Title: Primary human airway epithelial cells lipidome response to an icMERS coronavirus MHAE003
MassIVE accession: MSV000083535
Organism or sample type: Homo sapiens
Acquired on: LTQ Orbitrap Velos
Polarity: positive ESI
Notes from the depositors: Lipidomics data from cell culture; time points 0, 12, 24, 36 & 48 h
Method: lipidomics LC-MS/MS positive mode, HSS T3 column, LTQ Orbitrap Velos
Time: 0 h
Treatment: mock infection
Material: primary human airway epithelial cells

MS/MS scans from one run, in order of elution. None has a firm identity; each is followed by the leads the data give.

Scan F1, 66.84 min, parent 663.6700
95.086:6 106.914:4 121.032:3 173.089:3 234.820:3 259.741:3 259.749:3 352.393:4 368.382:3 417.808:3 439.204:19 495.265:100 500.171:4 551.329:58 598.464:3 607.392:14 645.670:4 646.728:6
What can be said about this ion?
Likely inorganic or metal-containing ion. A better scan would help confirm this.

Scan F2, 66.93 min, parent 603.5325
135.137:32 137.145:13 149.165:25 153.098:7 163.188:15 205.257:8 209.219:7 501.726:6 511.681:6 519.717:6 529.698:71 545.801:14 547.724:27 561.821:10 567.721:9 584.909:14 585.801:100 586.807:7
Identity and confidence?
The ion is C39H71O4+. A better scan would help confirm this.

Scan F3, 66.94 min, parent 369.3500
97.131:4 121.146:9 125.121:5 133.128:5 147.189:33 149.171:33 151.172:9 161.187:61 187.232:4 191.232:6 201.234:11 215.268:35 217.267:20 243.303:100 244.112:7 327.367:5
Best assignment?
The ion is C27H45+. A better scan would help confirm this. Some main peaks are unassigned, so the spectrum may be mixed.

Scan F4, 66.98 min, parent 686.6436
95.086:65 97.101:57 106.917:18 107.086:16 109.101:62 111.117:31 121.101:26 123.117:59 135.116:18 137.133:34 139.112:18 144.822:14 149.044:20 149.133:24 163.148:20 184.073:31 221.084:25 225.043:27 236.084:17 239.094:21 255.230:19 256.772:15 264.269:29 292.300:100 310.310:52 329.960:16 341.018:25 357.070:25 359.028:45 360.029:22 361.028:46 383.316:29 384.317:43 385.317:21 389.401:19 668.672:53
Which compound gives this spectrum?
Small ions: 163.148 C12H19+, 149.133 C11H17+, 139.112 C9H15O+, 137.133 C10H17+, 135.116 C10H15+, 123.117 C9H15+, 121.101 C9H13+, 111.117 C8H15+, 109.101 C8H13+, 107.086 C8H11+, 97.101 C7H13+, 95.086 C7H11+.

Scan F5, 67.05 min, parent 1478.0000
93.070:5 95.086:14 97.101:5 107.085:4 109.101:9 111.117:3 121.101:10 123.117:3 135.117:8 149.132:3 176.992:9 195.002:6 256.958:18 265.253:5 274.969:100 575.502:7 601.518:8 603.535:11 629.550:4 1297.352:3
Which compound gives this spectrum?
Tentatively the lipid CL 72:5 (C81H148O17P2, [M+Na]+).
Annotated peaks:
93.070 C7H9+
95.086 C7H11+
97.101 C7H13+
109.101 C8H13+
121.101 C9H13+
135.117 C10H15+
176.992 C3H7NaO5P+
195.002 C3H9NaO6P+
256.958 C3H8NaO8P2+
265.253 C18H33O+
274.969 C3H10NaO9P2+

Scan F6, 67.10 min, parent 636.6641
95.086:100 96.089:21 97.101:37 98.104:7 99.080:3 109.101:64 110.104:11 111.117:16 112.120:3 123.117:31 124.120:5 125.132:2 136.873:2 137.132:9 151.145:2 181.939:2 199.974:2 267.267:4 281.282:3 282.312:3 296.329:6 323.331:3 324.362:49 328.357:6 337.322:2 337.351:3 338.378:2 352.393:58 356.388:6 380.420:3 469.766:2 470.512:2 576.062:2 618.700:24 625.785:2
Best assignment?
C42H86NO2+; most likely C42H85NO2 as [M+H]+. No structure assigned.
Annotated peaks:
95.086 C7H11+
97.101 C7H13+
109.101 C8H13+
111.117 C8H15+
123.117 C9H15+
137.132 C10H17+
267.267 C18H35O+
324.362 C22H46N+
328.357 C21H46NO+
352.393 C24H50N+
356.388 C23H50NO+

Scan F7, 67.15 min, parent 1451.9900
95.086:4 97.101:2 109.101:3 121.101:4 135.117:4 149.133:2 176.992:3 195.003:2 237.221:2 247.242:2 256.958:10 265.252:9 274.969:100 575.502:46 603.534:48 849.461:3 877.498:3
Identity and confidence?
C79H146NaO17P2+; most likely C79H146O17P2 as [M+Na]+. No structure assigned.
Annotated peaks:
95.086 C7H11+
121.101 C9H13+
256.958 C3H8NaO8P2+
265.252 C18H33O+
274.969 C3H10NaO9P2+

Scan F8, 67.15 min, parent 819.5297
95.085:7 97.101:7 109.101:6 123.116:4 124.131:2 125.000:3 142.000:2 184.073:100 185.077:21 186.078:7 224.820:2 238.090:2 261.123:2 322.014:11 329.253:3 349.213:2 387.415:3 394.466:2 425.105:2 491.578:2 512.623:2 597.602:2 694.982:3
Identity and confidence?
Small ions: 109.101 C8H13+, 97.101 C7H13+, 95.085 C7H11+.

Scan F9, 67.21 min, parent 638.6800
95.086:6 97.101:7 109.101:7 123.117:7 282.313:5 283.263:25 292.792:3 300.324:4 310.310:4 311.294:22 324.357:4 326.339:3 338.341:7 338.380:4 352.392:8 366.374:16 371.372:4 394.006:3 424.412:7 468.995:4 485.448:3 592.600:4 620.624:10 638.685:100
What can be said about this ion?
Best ion formula, uncertain: C42H88NO2+. A better scan would help confirm this.
Annotated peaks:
95.086 C7H11+
97.101 C7H13+
109.101 C8H13+
123.117 C9H15+
283.263 C18H35O2+
310.310 C20H40NO+
311.294 C20H39O2+
338.341 C22H44NO+
338.380 C23H48N+
352.392 C24H50N+
638.685 C42H88NO2+ precursor

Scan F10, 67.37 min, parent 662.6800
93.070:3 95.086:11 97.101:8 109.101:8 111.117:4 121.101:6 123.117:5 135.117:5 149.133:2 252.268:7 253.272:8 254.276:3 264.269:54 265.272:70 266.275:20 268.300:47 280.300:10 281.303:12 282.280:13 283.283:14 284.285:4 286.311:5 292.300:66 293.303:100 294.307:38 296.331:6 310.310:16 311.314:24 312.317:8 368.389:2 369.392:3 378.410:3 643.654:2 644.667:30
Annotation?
Small ions: 135.117 C10H15+, 121.101 C9H13+, 109.101 C8H13+, 97.101 C7H13+, 95.086 C7H11+.

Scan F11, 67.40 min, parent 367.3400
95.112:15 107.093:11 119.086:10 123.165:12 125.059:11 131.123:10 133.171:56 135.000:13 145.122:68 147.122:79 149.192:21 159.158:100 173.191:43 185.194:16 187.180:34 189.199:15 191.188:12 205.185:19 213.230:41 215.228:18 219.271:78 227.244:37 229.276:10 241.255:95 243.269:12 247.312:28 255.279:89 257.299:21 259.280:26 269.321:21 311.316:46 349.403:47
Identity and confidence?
Small ions: 119.086 C9H11+.

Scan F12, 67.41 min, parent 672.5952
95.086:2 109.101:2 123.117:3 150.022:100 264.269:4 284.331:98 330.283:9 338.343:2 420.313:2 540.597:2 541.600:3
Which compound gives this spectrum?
Ranked ion formulas (unconfirmed): C40H82NO4S+, score 0.10.

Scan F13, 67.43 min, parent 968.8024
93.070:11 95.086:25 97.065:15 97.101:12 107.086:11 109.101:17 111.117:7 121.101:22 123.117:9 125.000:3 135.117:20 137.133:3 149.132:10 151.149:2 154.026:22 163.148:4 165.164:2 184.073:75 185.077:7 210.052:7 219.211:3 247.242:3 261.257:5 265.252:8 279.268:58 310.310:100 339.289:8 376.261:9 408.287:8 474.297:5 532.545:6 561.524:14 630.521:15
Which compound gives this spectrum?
C57H111NO8P+; most likely C57H110NO8P as [M+H]+. No structure assigned.
Annotated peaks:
93.070 C7H9+
95.086 C7H11+
97.065 C6H9O+
97.101 C7H13+
107.086 C8H11+
109.101 C8H13+
111.117 C8H15+
121.101 C9H13+
123.117 C9H15+
135.117 C10H15+
149.132 C11H17+
154.026 C3H9NO4P+
184.073 C5H15NO4P+
210.052 C6H13NO5P+
261.257 C19H33+
265.252 C18H33O+
279.268 C19H35O+
310.310 C20H40NO+
339.289 C21H39O3+
408.287 C20H43NO5P+
474.297 C24H45NO6P+
561.524 C37H69O3+
630.521 C36H73NO5P+
Ranked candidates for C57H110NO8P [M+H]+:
CCCCCCCCC=CCCCCCCCC(=O)OC(COC=CCCCCCCCCCCCCCC)COP(=O)(O)OCCNC(=O)CCCCCCCCCCCCCCCCC (0.10)
none of these (0.90)

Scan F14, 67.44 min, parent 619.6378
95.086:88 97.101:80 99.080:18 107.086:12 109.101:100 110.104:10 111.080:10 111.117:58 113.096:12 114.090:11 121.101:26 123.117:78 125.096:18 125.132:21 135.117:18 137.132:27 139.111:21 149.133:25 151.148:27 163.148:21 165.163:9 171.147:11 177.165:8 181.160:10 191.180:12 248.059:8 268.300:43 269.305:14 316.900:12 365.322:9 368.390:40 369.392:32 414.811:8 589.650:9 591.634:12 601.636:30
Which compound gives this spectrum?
C42H83O2+; most likely C42H82O2 as [M+H]+. No structure assigned.
Annotated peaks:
95.086 C7H11+
97.101 C7H13+
99.080 C6H11O+
107.086 C8H11+
109.101 C8H13+
111.080 C7H11O+
111.117 C8H15+
113.096 C7H13O+
121.101 C9H13+
123.117 C9H15+
125.096 C8H13O+
125.132 C9H17+
135.117 C10H15+
137.132 C10H17+
139.111 C9H15O+
149.133 C11H17+
151.148 C11H19+
163.148 C12H19+
165.163 C12H21+
177.165 C13H21+
191.180 C14H23+

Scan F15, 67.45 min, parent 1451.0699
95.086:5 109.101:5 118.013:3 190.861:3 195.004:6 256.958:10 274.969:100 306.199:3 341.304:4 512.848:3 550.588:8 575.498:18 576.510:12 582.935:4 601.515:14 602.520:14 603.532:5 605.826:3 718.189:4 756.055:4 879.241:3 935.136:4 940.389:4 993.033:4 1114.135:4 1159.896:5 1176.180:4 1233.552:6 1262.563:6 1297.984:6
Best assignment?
Best ion formula, uncertain: C79H154NO17P2+.
Annotated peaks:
95.086 C7H11+
109.101 C8H13+
256.958 C4H4NO10P+•

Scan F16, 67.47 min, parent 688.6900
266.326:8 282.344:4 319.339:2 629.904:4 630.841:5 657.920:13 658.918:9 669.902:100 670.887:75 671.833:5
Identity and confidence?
Likely inorganic or metal-containing ion.
